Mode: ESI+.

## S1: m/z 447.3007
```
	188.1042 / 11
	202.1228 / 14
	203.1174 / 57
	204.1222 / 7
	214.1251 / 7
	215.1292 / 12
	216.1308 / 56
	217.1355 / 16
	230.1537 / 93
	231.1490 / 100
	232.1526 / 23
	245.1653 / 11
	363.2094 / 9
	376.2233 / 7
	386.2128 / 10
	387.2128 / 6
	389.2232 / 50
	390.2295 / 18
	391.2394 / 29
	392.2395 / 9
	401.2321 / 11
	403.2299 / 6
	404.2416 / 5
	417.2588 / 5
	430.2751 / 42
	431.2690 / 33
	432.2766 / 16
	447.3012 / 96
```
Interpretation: Losses from the precursor: NH3 to 430.2751, C4H8 to 391.2394. Eluted at 9.4 min.

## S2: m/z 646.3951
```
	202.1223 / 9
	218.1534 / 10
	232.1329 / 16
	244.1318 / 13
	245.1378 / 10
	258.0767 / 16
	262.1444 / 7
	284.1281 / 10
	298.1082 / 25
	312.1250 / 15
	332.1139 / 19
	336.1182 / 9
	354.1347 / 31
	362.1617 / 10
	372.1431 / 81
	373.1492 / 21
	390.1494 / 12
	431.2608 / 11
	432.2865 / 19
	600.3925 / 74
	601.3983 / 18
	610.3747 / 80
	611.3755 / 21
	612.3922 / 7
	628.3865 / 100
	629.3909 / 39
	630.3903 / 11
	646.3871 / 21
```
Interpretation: Best ion formula, uncertain: C36H56NO9+. Eluted at 9.4 min.
Annotated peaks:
  218.1534: C14H20NO+
  232.1329: C14H18NO2+
  244.1318: C15H18NO2+
  245.1378: C12H21O5+
  258.0767: C14H12NO4+
  262.1444: C15H20NO3+
  284.1281: C17H18NO3+
  298.1082: C17H16NO4+
  312.1250: C11H22NO9+
  332.1139: C17H18NO6+
  354.1347: C20H20NO5+
  372.1431: C20H22NO6+
  390.1494: C20H24NO7+
  431.2608: C22H39O8+
  610.3747: C36H52NO7+ (2 H2O lost)
  628.3865: C36H54NO8+ (H2O lost)

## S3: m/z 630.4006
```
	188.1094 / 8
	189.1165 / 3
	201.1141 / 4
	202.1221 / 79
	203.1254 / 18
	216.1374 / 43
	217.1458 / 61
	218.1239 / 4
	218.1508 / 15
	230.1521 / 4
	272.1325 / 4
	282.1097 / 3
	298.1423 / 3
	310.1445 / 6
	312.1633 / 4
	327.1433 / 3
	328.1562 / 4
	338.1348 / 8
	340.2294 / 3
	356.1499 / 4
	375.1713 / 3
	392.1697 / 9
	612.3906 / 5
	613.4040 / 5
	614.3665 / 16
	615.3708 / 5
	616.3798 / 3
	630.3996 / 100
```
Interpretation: Unknown. Eluted at 9.6 min.

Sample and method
Source given for the study: food metagenome
Acquired on: maXis
This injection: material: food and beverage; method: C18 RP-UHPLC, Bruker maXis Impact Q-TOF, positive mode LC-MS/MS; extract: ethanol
Data set: Global Foodomics dataset 3500
Tags: food
MassIVE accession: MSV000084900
